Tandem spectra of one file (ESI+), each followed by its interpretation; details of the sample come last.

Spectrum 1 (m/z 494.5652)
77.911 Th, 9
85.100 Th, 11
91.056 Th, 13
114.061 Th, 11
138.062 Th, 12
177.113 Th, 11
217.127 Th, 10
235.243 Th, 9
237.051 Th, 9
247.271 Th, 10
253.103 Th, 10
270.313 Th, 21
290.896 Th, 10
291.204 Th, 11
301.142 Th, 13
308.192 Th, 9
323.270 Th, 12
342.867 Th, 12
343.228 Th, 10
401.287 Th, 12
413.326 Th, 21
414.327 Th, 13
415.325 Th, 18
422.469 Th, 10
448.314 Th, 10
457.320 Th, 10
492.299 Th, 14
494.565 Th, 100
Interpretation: Best ion formula, uncertain: C34H72N+. Much of the strong signal is not assigned to this ion. Observed at 8.2 min.

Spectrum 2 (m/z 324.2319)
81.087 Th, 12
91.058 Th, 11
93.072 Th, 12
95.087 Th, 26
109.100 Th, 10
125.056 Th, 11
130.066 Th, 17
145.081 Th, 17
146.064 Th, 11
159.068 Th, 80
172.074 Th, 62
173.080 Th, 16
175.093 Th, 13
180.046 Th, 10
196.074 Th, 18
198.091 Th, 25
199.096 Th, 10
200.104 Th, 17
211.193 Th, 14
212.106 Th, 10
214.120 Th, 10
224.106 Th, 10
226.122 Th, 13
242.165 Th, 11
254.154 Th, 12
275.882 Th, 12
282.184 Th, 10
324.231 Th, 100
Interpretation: Best ion formula, uncertain: C22H30NO+. Observed at 6.9 min.

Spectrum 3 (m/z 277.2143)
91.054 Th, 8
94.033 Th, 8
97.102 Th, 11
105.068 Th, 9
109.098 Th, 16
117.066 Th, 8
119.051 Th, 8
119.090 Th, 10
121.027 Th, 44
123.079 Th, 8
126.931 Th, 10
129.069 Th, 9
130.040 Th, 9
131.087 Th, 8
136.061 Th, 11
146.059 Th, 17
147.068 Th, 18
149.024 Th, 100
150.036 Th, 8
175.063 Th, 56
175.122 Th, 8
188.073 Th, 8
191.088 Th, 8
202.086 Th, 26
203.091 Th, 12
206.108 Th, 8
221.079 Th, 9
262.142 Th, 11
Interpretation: By mass alone: 97.102 C7H13+, 91.054 C7H7+. Formula: undetermined. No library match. Observed at 8.0 min.

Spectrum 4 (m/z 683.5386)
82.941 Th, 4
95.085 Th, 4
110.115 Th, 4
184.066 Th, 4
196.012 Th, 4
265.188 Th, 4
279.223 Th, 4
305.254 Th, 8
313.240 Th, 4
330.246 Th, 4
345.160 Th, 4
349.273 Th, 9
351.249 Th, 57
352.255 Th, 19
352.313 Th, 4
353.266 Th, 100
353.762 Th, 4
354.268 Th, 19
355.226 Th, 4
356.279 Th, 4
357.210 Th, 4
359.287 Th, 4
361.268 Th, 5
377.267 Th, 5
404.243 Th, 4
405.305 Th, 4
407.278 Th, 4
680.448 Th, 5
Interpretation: Best ion formula, uncertain: C38H76NaO8+. This scan alone may not settle the call. Observed at 8.5 min.
Peak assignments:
  95.085 C7H11+
  351.249 C19H36NaO4+

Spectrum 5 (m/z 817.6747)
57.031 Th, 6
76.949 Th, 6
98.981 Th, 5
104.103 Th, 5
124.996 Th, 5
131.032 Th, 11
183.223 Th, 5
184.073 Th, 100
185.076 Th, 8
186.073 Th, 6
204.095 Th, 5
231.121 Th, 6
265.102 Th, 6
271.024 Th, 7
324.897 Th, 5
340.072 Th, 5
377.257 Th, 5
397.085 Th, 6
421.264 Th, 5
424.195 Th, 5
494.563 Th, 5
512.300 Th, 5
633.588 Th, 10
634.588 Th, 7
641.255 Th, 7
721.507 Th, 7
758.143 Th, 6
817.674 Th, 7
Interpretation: A weak lead: PC O-38:2, C46H90NO7P, [M+NH4]+. This scan alone may not settle the call. Observed at 8.3 min.
Peak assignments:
  184.073 C5H15NO4P+
  494.563 C34H72N+
  633.588 C40H77N2O3+
  817.674 C46H94N2O7P+ (precursor)

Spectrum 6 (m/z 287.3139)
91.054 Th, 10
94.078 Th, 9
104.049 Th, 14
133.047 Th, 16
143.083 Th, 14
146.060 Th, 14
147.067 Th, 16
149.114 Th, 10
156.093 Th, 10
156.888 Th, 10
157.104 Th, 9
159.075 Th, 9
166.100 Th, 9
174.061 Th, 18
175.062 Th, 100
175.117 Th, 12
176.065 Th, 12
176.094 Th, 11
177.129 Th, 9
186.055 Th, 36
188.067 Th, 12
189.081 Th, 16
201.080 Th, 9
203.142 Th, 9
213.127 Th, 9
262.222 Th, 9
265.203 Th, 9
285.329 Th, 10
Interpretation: Formula: undetermined. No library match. Observed at 8.6 min.

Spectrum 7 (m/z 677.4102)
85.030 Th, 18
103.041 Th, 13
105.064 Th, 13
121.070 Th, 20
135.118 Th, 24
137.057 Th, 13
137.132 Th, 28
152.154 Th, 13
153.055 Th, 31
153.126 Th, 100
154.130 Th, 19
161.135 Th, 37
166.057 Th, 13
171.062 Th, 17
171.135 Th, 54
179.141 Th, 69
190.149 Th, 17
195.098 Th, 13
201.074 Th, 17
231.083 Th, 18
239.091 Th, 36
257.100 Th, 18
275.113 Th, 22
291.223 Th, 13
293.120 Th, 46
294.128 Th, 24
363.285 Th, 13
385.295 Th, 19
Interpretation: Best ion formula, uncertain: C34H61O13+. This scan alone may not settle the call. Much of the strong signal is not assigned to this ion. Observed at 7.4 min.

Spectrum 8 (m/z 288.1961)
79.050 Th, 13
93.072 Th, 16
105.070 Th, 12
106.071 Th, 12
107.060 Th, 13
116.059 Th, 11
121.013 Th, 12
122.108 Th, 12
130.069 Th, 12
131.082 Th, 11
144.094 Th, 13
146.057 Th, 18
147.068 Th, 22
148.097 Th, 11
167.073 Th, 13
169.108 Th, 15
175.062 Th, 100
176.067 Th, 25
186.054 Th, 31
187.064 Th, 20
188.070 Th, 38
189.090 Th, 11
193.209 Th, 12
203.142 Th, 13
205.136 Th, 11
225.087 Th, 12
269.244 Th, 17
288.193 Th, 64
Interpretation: The ion is C18H26NO2+. Observed at 7.9 min.

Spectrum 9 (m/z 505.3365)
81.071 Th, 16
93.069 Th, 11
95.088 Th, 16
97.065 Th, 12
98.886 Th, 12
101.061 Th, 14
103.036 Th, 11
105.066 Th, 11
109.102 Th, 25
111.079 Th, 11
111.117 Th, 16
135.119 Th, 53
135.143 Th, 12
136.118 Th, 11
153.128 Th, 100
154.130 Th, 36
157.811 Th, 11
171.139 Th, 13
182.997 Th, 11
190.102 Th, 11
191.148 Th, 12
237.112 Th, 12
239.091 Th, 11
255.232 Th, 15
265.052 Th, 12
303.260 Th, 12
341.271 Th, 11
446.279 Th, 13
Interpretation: Tentatively Rha-C10-C10, CCCCCCCC(CC(=O)O)OC(=O)CC(CCCCCCC)OC1OC(C)C(O)C(O)C1O or a related isomer (C26H48O9, [M+H]+). Observed at 7.0 min.

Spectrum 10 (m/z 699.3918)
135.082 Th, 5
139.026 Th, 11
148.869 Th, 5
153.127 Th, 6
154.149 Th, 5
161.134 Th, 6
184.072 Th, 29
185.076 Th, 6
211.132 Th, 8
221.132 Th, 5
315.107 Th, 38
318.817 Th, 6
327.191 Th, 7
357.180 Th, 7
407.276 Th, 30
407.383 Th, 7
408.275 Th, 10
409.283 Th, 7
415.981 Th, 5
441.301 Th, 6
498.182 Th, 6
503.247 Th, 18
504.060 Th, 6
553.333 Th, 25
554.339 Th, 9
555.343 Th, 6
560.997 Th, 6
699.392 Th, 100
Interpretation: Neutral losses: C6H10O4 to 553.333. Formula: undetermined. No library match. Observed at 7.4 min.

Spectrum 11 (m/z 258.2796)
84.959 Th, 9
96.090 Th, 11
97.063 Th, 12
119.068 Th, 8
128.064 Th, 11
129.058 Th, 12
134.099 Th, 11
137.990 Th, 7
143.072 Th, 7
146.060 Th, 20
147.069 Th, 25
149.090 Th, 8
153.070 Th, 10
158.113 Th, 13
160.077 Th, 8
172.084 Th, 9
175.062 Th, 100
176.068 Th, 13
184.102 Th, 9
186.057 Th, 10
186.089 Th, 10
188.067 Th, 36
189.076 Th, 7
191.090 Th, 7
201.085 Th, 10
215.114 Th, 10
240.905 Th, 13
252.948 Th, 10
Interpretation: Best ion formula, uncertain: C16H36NO+. Much of the strong signal is not assigned to this ion. Observed at 7.2 min.

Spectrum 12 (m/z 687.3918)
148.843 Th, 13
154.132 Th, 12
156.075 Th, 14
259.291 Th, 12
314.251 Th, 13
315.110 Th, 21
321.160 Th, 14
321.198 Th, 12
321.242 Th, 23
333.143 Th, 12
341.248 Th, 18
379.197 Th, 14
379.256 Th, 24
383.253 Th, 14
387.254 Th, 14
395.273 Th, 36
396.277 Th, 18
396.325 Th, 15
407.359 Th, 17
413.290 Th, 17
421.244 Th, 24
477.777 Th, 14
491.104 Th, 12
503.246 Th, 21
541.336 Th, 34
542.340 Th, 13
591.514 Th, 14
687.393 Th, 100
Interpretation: Best ion formula, uncertain: C33H60NaO13+. This scan alone may not settle the call. Observed at 7.3 min.

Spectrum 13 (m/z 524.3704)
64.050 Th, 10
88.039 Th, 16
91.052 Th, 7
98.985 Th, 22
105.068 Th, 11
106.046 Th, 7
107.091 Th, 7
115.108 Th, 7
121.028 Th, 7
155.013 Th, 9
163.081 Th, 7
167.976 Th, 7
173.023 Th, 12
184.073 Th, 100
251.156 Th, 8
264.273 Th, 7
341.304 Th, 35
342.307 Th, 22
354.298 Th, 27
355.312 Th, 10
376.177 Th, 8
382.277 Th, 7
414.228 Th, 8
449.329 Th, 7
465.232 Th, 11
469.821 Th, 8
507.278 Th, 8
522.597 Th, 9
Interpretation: Best ion formula, uncertain: C26H55NO7P+. Likely class: Glycerophospholipids. Observed at 7.4 min.
Peak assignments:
  88.039 C3H6NO2+
  98.985 H4O4P+
  121.028 C7H5O2+
  184.073 C5H15NO4P+
  341.304 C21H41O3+
  354.298 C21H40NO3+

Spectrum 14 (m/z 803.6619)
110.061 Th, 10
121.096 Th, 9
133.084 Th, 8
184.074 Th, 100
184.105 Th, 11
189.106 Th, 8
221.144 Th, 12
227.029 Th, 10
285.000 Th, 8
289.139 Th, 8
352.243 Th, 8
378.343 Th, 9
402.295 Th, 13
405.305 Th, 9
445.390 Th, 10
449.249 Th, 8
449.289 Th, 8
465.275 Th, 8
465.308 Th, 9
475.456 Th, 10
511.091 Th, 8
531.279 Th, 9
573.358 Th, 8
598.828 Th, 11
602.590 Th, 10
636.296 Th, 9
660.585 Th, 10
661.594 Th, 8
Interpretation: Best ion formula, uncertain: C45H92N2O7P+. Observed at 8.4 min.
Peak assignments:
  121.096 C4H13N2O2+
  184.074 C5H15NO4P+
  465.275 C21H42N2O7P+
  465.308 C22H46N2O6P+

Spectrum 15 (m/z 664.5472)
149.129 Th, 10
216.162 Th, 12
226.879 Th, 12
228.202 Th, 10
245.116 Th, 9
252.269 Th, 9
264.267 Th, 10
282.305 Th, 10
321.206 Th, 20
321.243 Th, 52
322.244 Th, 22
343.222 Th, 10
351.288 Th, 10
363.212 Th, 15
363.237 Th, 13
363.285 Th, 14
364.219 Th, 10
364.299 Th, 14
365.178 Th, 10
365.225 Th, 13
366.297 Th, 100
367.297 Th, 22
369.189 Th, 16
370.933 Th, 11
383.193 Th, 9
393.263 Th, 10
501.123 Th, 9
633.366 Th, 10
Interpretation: Best ion formula, uncertain: C40H74NO6+. This scan alone may not settle the call. Observed at 7.8 min.
Peak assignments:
  245.116 C15H17O3+
  252.269 C17H34N+
  264.267 C18H34N+
  321.206 C19H29O4+
  321.243 C20H33O3+
  351.288 C22H39O3+
  364.299 C26H38N+
  366.297 C22H40NO3+
  393.263 C23H37O5+

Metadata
Organism or sample type: Pseudomonas aeruginosa
Mass spectrometer: maXis
Sample: treatment: bicarbonate; strain: PA14
Title: Bicarbonate and Pseudomonas 3D
Tags: 3D Microbial culture
